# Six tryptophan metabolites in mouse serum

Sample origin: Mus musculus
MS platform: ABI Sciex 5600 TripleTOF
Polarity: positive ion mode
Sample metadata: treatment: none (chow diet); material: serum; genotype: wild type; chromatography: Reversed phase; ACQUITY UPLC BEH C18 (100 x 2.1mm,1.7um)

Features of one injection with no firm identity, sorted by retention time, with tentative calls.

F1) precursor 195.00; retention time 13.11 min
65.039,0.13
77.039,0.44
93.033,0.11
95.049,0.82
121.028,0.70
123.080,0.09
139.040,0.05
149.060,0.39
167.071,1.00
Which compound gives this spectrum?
Small ions: 121.028 C7H5O2+. Formula: undetermined. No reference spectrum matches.

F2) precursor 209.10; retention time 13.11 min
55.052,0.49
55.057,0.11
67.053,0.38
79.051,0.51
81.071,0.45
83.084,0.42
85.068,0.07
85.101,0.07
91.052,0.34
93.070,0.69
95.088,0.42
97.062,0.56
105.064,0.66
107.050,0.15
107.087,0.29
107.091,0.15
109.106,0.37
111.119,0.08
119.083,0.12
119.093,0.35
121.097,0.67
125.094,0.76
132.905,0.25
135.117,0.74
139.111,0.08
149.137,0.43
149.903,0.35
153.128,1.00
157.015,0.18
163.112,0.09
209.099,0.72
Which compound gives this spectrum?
Reads as inorganic or metal-containing ion. A better scan would help confirm this.

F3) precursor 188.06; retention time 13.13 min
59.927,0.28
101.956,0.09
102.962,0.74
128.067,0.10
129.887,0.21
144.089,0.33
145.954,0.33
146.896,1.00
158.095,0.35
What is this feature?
Reads as inorganic or metal-containing ion. A better scan would help confirm this.

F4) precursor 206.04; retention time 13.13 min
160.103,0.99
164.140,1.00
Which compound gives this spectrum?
Reads as siloxane background ion. A better scan would help confirm this.

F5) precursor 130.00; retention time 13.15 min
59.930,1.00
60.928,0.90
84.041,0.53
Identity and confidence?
Reads as inorganic or metal-containing ion. A better scan would help confirm this.

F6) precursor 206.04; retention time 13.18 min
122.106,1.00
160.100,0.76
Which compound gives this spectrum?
Reads as inorganic or metal-containing ion. A better scan would help confirm this.

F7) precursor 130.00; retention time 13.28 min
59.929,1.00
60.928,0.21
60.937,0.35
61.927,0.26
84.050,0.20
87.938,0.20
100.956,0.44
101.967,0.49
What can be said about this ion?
Reads as inorganic or metal-containing ion.

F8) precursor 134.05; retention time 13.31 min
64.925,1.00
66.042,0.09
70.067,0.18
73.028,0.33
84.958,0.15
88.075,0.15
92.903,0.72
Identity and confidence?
Reads as inorganic or metal-containing ion. A better scan would help confirm this.
